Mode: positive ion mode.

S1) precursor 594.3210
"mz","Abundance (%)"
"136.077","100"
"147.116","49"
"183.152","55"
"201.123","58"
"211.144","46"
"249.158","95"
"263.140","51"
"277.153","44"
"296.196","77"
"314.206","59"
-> Fragments with one fitting formula: 136.077 C8H10NO+. Commonly read as 136.077 (tyrosine immonium), though other structures fit. Retention time: 3.7 min.

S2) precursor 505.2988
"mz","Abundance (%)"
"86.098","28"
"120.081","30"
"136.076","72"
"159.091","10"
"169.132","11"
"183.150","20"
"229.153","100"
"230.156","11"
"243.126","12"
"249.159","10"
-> Ion C26H41N4O6+, likely [M+H]+ of C26H40N4O6; structure open. A better scan would help confirm this. Retention time: 3.7 min.
Assigned peaks: m/z 249.159 C14H21N2O2+; m/z 229.153 C11H21N2O3+; m/z 183.150 C10H19N2O+; m/z 159.091 C10H11N2+; m/z 136.076 C8H10NO+; m/z 120.081 C8H10N+

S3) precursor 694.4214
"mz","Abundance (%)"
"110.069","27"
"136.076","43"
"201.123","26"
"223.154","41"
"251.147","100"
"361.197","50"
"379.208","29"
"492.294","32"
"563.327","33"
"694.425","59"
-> Ion C32H56N9O8+, likely [M+H]+ of C32H55N9O8; structure open. A better scan would help confirm this. Retention time: 3.7 min.
Assigned peaks: m/z 694.425 precursor; m/z 563.327 C26H43N8O6+; m/z 251.147 C7H19N6O4+; m/z 201.123 C9H17N2O3+; m/z 136.076 C8H10NO+

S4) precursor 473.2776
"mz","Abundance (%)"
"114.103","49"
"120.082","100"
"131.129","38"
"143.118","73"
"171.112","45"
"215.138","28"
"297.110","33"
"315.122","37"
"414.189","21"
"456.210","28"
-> Best ion formula, uncertain: C22H41N4O5S+. This spectrum alone may not be enough to confirm it. Retention time: 3.7 min.
Assigned peaks: m/z 215.138 C10H19N2O3+; m/z 143.118 C7H15N2O+; m/z 131.129 C5H15N4+; m/z 120.082 C8H10N+; m/z 114.103 C5H12N3+

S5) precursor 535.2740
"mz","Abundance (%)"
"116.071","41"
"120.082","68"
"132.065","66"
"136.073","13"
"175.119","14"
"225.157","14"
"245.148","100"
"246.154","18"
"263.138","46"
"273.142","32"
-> Best ion formula, uncertain: C26H39N4O8+. Retention time: 3.7 min.
Assigned peaks: m/z 273.142 C7H21N4O7+; m/z 263.138 C14H19N2O3+; m/z 225.157 C7H21N4O4+; m/z 175.119 C6H15N4O2+; m/z 136.073 C3H10N3O3+; m/z 132.065 C5H10NO3+; m/z 120.082 C8H10N+; m/z 116.071 C5H10NO2+

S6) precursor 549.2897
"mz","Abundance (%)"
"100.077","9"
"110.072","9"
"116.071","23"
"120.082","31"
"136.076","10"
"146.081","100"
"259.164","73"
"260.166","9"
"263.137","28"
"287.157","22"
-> Best ion formula, uncertain: C27H41N4O8+. Retention time: 3.7 min.
Assigned peaks: m/z 259.164 C12H23N2O4+; m/z 146.081 C6H12NO3+; m/z 136.076 C8H10NO+; m/z 120.082 C8H10N+; m/z 116.071 C5H10NO2+; m/z 110.072 C5H8N3+; m/z 100.077 C5H10NO+

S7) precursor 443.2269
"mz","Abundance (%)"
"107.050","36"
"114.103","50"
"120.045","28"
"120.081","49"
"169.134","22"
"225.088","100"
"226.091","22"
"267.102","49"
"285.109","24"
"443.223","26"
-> Ion C23H31N4O5+, likely [M+H]+ of C23H30N4O5; structure open. A better scan would help confirm this. Retention time: 3.7 min.
Assigned peaks: m/z 267.102 C17H15O3+; m/z 225.088 C10H13N2O4+; m/z 169.134 C9H17N2O+; m/z 120.081 C8H10N+; m/z 120.045 C7H6NO+; m/z 114.103 C5H12N3+; m/z 107.050 C7H7O+

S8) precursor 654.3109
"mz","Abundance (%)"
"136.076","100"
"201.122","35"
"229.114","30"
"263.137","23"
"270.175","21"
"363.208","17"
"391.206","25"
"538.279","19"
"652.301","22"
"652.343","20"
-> Best ion formula, uncertain: C33H44N5O9+. Retention time: 3.7 min.
Assigned peaks: m/z 391.206 C17H31N2O8+; m/z 363.208 C23H27N2O2+; m/z 263.137 C9H19N4O5+; m/z 229.114 C5H17N4O6+; m/z 136.076 C8H10NO+

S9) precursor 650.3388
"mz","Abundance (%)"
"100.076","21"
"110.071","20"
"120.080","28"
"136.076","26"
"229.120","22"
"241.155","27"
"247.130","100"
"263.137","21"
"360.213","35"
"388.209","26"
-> Ion C31H48N5O10+, likely [M+H]+ of C31H47N5O10; structure open. A better scan would help confirm this. Retention time: 3.8 min.
Assigned peaks: m/z 388.209 C17H30N3O7+; m/z 360.213 C16H30N3O6+; m/z 247.130 C10H19N2O5+; m/z 241.155 C12H21N2O3+; m/z 229.120 C10H17N2O4+; m/z 136.076 C8H10NO+; m/z 120.080 C8H10N+; m/z 110.071 C5H8N3+; m/z 100.076 C5H10NO+

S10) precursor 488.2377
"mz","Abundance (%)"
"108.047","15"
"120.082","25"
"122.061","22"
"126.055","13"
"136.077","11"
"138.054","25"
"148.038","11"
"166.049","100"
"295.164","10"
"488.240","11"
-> Fragments with one fitting formula: 136.077 C8H10NO+, 122.061 C7H8NO+, 120.082 C8H10N+. Commonly read as 120.082 (phenylalanine immonium), though other structures fit. Retention time: 3.8 min.

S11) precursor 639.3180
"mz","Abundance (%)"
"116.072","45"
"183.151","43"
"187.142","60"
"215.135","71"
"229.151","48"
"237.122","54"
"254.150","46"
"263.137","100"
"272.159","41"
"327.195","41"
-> Best ion formula, uncertain: C29H47N6O8S+. A better scan would help confirm this. Retention time: 3.8 min.
Assigned peaks: m/z 254.150 C12H20N3O3+; m/z 183.151 C10H19N2O+; m/z 116.072 C5H10NO2+

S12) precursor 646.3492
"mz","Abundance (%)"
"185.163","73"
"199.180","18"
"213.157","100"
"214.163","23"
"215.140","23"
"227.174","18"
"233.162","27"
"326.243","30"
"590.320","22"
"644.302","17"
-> Unassigned. Retention time: 3.8 min.

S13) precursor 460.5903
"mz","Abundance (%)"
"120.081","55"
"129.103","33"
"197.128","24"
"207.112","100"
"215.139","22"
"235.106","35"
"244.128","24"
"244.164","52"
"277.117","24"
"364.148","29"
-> Fragments with one fitting formula: 120.081 C8H10N+. Commonly read as 120.081 (phenylalanine immonium), though other structures fit. Retention time: 3.9 min.

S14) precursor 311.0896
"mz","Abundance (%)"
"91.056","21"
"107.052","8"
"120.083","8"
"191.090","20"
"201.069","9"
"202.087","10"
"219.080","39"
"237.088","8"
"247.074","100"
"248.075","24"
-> Ion C18H15O5+, likely [M+H]+ of C18H14O5; structure open. Retention time: 3.9 min.
Assigned peaks: m/z 247.074 C17H11O2+ loss of CH2O2 + H2O; m/z 219.080 C16H11O+ loss of C2H4O4; m/z 201.069 C16H9+

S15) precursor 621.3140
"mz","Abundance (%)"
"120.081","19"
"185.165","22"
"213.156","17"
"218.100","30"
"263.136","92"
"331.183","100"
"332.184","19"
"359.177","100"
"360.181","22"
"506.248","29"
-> Ion C30H45N4O10+, likely [M+H]+ of C30H44N4O10; structure open. A better scan would help confirm this. Retention time: 3.9 min.
Assigned peaks: m/z 506.248 C25H36N3O8+; m/z 359.177 C11H27N4O9+; m/z 263.136 C9H19N4O5+; m/z 185.165 C10H21N2O+; m/z 120.081 C8H10N+

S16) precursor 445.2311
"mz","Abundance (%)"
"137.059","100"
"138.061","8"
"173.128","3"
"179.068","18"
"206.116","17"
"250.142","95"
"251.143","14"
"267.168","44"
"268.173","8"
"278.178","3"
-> Tentatively JBIR-94, COc1cc(CCC(=O)NCCCCNC(=O)CCc2ccc(O)c(OC)c2)ccc1O (C24H32N2O6, [M+H]+). Class: Phenols. Retention time: 3.9 min.
Structure candidates for C24H32N2O6 [M+H]+, most likely first: 0.64 JBIR-94, COc1cc(CCC(=O)NCCCCNC(=O)CCc2ccc(O)c(OC)c2)ccc1O; 0.36 something else
Assigned peaks: m/z 179.068 C5H11N2O5+; m/z 137.059 C8H9O2+

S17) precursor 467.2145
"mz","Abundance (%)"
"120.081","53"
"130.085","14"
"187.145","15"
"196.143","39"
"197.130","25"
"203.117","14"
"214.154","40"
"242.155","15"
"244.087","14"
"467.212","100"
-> Tentatively JBIR-94, COc1cc(CCC(=O)NCCCCNC(=O)CCc2ccc(O)c(OC)c2)ccc1O (C24H32N2O6, [M+Na]+). This ion alone may not settle the call. Retention time: 3.9 min.
Assigned peaks: m/z 467.212 precursor; m/z 242.155 C16H20NO+; m/z 203.117 C10H16N2NaO+; m/z 120.081 C8H10N+

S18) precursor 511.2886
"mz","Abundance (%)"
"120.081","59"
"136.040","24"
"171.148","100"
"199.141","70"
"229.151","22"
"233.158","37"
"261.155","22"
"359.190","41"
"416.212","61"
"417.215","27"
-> Ion C26H40N4NaO5+, likely [M+Na]+ of C26H40N4O5; structure open. Class: Polypeptides. This ion alone may not settle the call. Retention time: 4.0 min.
Assigned peaks: m/z 229.151 C9H22N2NaO3+; m/z 199.141 C8H20N2NaO2+; m/z 136.040 C7H6NO2+; m/z 120.081 C8H10N+

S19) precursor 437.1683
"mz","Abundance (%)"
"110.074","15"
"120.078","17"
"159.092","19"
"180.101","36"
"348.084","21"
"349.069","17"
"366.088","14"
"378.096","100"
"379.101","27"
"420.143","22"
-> Mass differences fit NH3 to 420.143, C3H9N to 378.096. Retention time: 4.0 min.

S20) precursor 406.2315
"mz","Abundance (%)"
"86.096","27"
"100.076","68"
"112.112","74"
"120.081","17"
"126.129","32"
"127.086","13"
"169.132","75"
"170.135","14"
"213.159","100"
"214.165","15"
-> Best ion formula, uncertain: C21H32N3O5+. Retention time: 4.0 min.
Assigned peaks: m/z 213.159 C11H21N2O2+; m/z 127.086 C6H11N2O+; m/z 126.129 C8H16N+; m/z 120.081 C8H10N+; m/z 112.112 C7H14N+; m/z 100.076 C5H10NO+; m/z 86.096 C5H12N+

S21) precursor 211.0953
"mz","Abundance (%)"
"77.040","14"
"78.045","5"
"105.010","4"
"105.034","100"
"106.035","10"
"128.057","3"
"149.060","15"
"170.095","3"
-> [M+H]+ of C11H14O4, probably 2-(2-Hydroxyethoxy)ethyl benzoate, O=C(OCCOCCO)c1ccccc1. Retention time: 4.0 min.
Structure candidates for C11H14O4 [M+H]+, most likely first: 0.72 2-(2-Hydroxyethoxy)ethyl benzoate, O=C(OCCOCCO)c1ccccc1; 0.28 something else
Assigned peaks: m/z 149.060 C9H9O2+ loss of C2H6O2; m/z 105.034 C7H5O+ benzoyl

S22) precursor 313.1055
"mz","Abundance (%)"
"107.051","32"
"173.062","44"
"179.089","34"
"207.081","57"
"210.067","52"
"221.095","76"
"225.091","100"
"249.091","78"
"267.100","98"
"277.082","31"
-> The ion is C18H17O5+. A better scan would help confirm this. Retention time: 4.1 min.

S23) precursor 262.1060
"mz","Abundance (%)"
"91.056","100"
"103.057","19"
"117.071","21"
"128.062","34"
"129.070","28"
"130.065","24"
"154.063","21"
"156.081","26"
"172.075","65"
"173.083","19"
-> Ion C14H16NO4+, likely [M+H]+ of C14H15NO4; structure open. A better scan would help confirm this. Retention time: 4.1 min.
Assigned peaks: m/z 172.075 C11H10NO+ loss of C3H6O3; m/z 156.081 C11H10N+; m/z 130.065 C9H8N+; m/z 129.070 C10H9+; m/z 117.071 C9H9+

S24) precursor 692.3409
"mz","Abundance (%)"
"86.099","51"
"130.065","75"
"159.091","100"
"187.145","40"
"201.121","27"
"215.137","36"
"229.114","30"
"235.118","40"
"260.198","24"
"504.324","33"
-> Not annotated. Retention time: 4.1 min.

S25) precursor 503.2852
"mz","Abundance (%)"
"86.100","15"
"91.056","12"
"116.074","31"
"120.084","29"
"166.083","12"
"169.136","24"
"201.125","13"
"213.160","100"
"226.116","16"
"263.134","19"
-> Ion C26H39N4O6+, likely [M+H]+ of C26H38N4O6; structure open. A better scan would help confirm this. Retention time: 4.2 min.
Assigned peaks: m/z 263.134 C9H19N4O5+; m/z 213.160 C11H21N2O2+; m/z 201.125 C9H17N2O3+; m/z 166.083 C4H12N3O4+

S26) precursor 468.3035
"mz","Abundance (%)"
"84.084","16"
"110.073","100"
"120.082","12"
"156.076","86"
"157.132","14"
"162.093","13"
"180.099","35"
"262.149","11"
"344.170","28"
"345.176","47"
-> Best ion formula, uncertain: C24H42N3O6+. A better scan would help confirm this. Retention time: 4.2 min.

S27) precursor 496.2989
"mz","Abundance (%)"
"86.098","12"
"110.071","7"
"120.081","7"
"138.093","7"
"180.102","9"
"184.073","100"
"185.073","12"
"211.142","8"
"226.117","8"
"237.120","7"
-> A weak lead: PC 15:0, C23H46NO8P, [M+H]+. Retention time: 4.2 min.
Assigned peaks: m/z 184.073 C5H15NO4P+; m/z 180.102 C10H14NO2+; m/z 120.081 C8H10N+; m/z 86.098 C5H12N+

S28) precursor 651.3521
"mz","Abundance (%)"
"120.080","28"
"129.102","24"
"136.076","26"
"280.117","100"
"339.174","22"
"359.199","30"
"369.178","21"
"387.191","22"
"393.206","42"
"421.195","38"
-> Best ion formula, uncertain: C32H51N4O10+. A better scan would help confirm this. Retention time: 4.2 min.
Structure candidates for C32H50N4O10 [M+H]+, most likely first: 0.10 CC(C)CC(NC(=O)C(Cc1ccccc1)NCC(=O)C(O)C(O)C(O)CO)C(=O)NC(CC(C)C)C(=O)N1CCCC1C(=O)O (in silico); 0.90 something else
Assigned peaks: m/z 393.206 C20H29N2O6+; m/z 359.199 C20H27N2O4+; m/z 136.076 C8H10NO+; m/z 129.102 C6H13N2O+; m/z 120.080 C8H10N+

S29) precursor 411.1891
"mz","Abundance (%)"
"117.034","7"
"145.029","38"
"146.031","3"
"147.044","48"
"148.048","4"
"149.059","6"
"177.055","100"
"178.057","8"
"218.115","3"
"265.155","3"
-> [M+H]+ of C23H26N2O5, probably COc1cc(C=CC(=O)NCCCCNC(=O)C=Cc2ccc(O)cc2)ccc1O. Retention time: 4.3 min.
Structure candidates for C23H26N2O5 [M+H]+, most likely first: 0.79 COc1cc(C=CC(=O)NCCCCNC(=O)C=Cc2ccc(O)cc2)ccc1O; 0.21 something else
Assigned peaks: m/z 177.055 C10H9O3+ feruloyl acylium; m/z 147.044 C9H7O2+ coumaroyl acylium; m/z 145.029 C9H5O2+; m/z 117.034 C8H5O+

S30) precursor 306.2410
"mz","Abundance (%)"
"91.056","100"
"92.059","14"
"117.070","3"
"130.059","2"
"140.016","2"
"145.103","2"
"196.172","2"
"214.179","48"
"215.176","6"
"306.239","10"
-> The ion is C19H32NO2+. A better scan would help confirm this. Retention time: 4.4 min.
Assigned peaks: m/z 214.179 C12H24NO2+ loss of C7H8; m/z 91.056 C7H7+

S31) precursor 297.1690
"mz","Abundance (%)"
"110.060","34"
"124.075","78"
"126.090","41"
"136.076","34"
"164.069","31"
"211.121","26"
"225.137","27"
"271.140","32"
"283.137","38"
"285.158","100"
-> No annotation. Retention time: 4.4 min.

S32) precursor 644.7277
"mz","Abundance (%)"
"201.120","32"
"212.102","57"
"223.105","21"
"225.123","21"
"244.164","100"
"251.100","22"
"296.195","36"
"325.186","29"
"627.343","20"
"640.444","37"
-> Unknown. Retention time: 4.4 min.

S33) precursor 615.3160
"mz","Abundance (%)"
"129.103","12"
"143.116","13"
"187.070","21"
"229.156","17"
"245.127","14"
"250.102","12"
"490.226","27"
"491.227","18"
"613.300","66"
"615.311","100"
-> No annotation. Retention time: 4.4 min.

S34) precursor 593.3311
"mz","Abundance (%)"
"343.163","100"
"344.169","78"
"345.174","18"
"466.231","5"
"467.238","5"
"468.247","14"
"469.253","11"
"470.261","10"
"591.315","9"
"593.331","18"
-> Ion C33H45N4O6+, likely [M+H]+ of C33H44N4O6; structure open. Class: Tetrapyrroles and derivatives. Retention time: 4.4 min.
Structure candidates for C33H44N4O6 [M+H]+, most likely first: 0.12 CCC1=C(C)C(=O)NC1CC1=NC(=Cc2[nH]c(CC3NC(=O)C(CC)C3C)c(C)c2CCC(=O)O)C(CCC(=O)O)=C1C (in silico); 0.04 CCC=C(C)C(Cc1[nH]c(C=C2N=C(CC3NC(=O)C(C)=C3CC)C(C)=C2CCC(=O)O)c(CCC(=O)O)c1C)NC=O; 0.84 something else
Assigned peaks: m/z 593.331 precursor; m/z 469.253 C30H33N2O3+; m/z 468.247 C26H34N3O5+; m/z 466.231 C26H32N3O5+; m/z 343.163 C14H23N4O6+

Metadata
Source: Mus musculus
Acquired on: maXis 4G
Preparation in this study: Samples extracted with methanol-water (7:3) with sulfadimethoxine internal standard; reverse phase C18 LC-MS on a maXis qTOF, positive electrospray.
Run details: extract: methanol-water (7:3); treatment: vehicle; material: caecum
Title: Bile acids gavage experiment
Tags: bile acids, mice
